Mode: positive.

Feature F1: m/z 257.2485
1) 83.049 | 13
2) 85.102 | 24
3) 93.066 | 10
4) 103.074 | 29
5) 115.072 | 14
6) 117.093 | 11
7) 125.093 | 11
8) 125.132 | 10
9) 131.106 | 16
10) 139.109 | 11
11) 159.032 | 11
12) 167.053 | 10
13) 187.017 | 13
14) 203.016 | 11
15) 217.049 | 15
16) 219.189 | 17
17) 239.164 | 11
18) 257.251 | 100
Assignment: Small ions: 125.132 C9H17+, 85.102 C6H13+. Formula: undetermined. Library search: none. It comes off at 34 s.

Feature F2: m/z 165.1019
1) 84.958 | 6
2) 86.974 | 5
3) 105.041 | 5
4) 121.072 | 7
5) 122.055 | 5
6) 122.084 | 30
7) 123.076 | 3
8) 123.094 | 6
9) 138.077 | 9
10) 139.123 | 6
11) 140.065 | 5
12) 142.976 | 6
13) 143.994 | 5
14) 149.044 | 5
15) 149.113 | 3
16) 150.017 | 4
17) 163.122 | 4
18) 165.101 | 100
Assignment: C9H13N2O+; most likely C9H12N2O as [M+H]+. No structure assigned. It comes off at 40 s.

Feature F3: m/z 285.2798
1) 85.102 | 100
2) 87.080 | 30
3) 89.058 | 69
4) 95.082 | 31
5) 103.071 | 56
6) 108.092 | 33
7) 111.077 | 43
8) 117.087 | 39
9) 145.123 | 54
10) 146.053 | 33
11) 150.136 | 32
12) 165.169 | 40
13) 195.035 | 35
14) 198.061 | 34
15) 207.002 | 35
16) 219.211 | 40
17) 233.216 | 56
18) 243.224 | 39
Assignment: Small ions: 145.123 C8H17O2+, 85.102 C6H13+. Formula: undetermined. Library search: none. It comes off at 67 s.

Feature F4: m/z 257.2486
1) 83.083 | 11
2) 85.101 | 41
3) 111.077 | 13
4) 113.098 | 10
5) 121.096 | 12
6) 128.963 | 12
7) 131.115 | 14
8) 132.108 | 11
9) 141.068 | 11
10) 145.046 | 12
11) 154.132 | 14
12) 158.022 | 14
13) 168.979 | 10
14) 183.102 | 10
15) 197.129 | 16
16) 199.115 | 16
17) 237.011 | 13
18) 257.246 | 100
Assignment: Small ions: 85.101 C6H13+. Formula: undetermined. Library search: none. It comes off at 96 s.

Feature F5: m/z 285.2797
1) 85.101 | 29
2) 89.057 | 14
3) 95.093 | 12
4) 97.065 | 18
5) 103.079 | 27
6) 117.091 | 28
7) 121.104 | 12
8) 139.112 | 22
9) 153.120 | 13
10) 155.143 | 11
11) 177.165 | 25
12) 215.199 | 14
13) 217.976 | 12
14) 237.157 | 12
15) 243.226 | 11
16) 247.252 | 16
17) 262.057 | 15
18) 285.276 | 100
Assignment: Ion formula probably C18H37O2+. Some main peaks are unassigned, so the spectrum may be mixed. It comes off at 99 s.

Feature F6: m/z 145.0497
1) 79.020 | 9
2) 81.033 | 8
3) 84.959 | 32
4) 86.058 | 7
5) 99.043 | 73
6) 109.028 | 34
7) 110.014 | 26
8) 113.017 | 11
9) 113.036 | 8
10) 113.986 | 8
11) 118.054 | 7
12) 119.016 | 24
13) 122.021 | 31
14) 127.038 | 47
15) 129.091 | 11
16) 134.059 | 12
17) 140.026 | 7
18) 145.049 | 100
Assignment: The ion is C6H9O4+. It comes off at 139 s.

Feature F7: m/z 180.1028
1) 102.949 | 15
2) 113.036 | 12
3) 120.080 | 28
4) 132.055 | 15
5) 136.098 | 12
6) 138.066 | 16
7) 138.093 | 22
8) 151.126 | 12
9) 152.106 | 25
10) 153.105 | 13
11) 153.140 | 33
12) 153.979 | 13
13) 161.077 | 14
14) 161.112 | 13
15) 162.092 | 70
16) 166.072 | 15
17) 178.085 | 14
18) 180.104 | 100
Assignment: Losses from the precursor: H2O to 162.092, C2H2O to 138.093. Small ions: 120.080 C8H10N+. Formula: undetermined. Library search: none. It comes off at 160 s.

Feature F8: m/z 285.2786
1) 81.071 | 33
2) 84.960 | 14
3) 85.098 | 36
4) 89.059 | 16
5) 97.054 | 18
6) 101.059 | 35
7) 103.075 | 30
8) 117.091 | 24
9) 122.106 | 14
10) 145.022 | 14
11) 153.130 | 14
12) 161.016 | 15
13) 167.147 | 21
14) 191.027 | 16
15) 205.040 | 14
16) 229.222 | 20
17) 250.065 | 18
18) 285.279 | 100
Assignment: Ion formula probably C18H37O2+. Some main peaks are unassigned, so the spectrum may be mixed. It comes off at 161 s.

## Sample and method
Acquired on: maXis
This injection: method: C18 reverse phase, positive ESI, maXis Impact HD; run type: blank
Project: HMP cultures full set
